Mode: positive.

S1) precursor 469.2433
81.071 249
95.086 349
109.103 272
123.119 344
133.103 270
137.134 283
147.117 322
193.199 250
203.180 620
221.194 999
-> Fragments with one fitting formula: 147.117 C11H15+, 95.086 C7H11+. Retention time: 228 s.

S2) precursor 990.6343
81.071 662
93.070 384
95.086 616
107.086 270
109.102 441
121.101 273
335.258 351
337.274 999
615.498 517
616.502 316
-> Fragments with one fitting formula: 121.101 C9H13+, 109.102 C8H13+, 107.086 C8H11+, 95.086 C7H11+, 93.070 C7H9+, 81.071 C6H9+. Retention time: 351 s.

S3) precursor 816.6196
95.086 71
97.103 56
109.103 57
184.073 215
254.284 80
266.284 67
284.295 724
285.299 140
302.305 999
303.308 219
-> Fragments with one fitting formula: 95.086 C7H11+. Retention time: 308 s.

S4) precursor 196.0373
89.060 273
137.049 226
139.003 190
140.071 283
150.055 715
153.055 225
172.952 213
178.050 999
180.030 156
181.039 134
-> Ion formula C7H11KNO3+; adduct and structure open. This ion alone may not settle the call. Some main peaks are unassigned, so the spectrum may be mixed. Retention time: 41 s.

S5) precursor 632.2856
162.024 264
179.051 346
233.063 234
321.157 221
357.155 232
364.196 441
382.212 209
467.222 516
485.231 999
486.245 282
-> Not annotated. Retention time: 201 s.

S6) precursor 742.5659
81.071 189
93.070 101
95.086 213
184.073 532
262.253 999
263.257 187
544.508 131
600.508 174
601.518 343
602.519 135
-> Fragments with one fitting formula: 95.086 C7H11+, 93.070 C7H9+, 81.071 C6H9+. Retention time: 422 s.

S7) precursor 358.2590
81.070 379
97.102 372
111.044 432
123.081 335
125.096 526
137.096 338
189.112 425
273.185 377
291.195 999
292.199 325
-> C19H36NO5+; most likely C19H32O5 as [M+NH4]+. No structure assigned. Retention time: 267 s.
Peak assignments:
  273.185: C18H25O2+ (loss of CH11NO3)
  189.112: C9H17O4+ (loss of C10H19NO)
  137.096: C9H13O+
  125.096: C8H13O+
  123.081: C8H11O+
  111.044: C6H7O2+
  97.102: C7H13+
  81.070: C6H9+

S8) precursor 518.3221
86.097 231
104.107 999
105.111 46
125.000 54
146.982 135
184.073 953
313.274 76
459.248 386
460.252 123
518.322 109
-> C26H49NO7P+; most likely C26H48NO7P as [M+H]+. No structure assigned. Retention time: 312 s.
Peak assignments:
  518.322: precursor
  313.274: C19H37O3+
  184.073: C5H15NO4P+
  125.000: C2H6O4P+
  104.107: C5H14NO+
  86.097: C5H12N+

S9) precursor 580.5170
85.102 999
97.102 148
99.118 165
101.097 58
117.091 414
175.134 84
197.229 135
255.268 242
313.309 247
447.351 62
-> Fragments with one fitting formula: 117.091 C6H13O2+, 85.102 C6H13+. Retention time: 398 s.

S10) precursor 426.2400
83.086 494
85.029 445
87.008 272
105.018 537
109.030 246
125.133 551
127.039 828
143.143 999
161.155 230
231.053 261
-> Fragments with one fitting formula: 143.143 C9H19O+, 127.039 C6H7O3+, 125.133 C9H17+, 105.018 C3H5O4+, 87.008 C3H3O3+, 85.029 C4H5O2+, 83.086 C6H11+. Retention time: 164 s.

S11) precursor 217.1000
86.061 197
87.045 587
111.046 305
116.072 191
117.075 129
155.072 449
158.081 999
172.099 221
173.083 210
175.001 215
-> Fragments with one fitting formula: 87.045 C4H7O2+. Retention time: 32 s.

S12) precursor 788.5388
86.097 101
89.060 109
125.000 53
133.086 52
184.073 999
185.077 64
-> Fragments with one fitting formula: 133.086 C6H13O3+, 89.060 C4H9O2+, 86.097 C5H12N+. Retention time: 335 s.

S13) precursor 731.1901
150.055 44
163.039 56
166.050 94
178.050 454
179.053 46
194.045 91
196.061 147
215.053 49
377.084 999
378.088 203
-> Not annotated. Retention time: 105 s.

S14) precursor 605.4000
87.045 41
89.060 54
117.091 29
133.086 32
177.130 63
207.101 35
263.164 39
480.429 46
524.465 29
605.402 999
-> Fragments with one fitting formula: 133.086 C6H13O3+, 117.091 C6H13O2+, 89.060 C4H9O2+, 87.045 C4H7O2+. Retention time: 347 s.

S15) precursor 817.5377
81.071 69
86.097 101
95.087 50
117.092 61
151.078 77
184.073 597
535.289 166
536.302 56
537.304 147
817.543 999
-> Fragments with one fitting formula: 86.097 C5H12N+. Retention time: 423 s.

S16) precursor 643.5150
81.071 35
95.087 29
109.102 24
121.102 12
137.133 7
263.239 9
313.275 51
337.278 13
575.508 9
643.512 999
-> Tentatively CCCCCCCCCCCCCC(=O)OCC(COC(=O)CCCOCCO)OC(=O)CCCCCCCCCCCCC or a related isomer (C37H70O8, [M+H]+). Retention time: 411 s.

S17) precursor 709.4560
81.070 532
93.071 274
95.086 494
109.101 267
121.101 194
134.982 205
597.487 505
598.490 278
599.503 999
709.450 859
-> Fragments with one fitting formula: 121.101 C9H13+, 109.101 C8H13+, 95.086 C7H11+, 81.070 C6H9+. Retention time: 330 s.

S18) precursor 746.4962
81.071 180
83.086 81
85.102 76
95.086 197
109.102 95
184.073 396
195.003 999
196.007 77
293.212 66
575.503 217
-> Fragments with one fitting formula: 109.102 C8H13+, 95.086 C7H11+, 85.102 C6H13+, 83.086 C6H11+, 81.071 C6H9+. Retention time: 465 s.

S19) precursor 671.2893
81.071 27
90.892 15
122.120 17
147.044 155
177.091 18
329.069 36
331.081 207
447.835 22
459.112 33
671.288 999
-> Candidate ion formulas, none certain: C30H48NaO15+ 0.67. If right, neutral C30H48O15, [M+Na]+. Assuming C30H48NaO15+: fragments: 459.112 C17H24NaO13+, 331.081 C17H15O7+, 329.069 C8H18NaO12+, 177.091 C11H13O2+, 147.044 C9H7O2+, 81.071 C6H9+. Retention time: 271 s.

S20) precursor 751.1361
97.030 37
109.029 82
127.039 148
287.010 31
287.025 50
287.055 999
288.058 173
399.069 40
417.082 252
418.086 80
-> Tentative composition C32H31O21+. Retention time: 132 s.
Peak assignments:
  417.082: C20H17O10+
  287.055: C15H11O6+
  287.025: C7H11O12+
  127.039: C6H7O3+
  109.029: C6H5O2+

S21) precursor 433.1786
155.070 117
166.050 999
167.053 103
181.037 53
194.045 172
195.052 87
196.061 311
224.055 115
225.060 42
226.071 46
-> Candidate ion formulas, none certain: C22H29N2O5S+ 0.29. Fragments with one fitting formula: 155.070 C8H11O3+. Retention time: 145 s.

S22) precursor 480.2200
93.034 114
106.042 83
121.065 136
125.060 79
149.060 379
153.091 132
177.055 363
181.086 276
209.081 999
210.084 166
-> Fragments with one fitting formula: 125.060 C7H9O2+, 121.065 C8H9O+, 93.034 C6H5O+. Retention time: 134 s.

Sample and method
Organism: Zea mays
Acquired on: Q-Exactive
This injection: health: infected; method: Q-Exactive LC-MS/MS
Study: 3D-Maize I
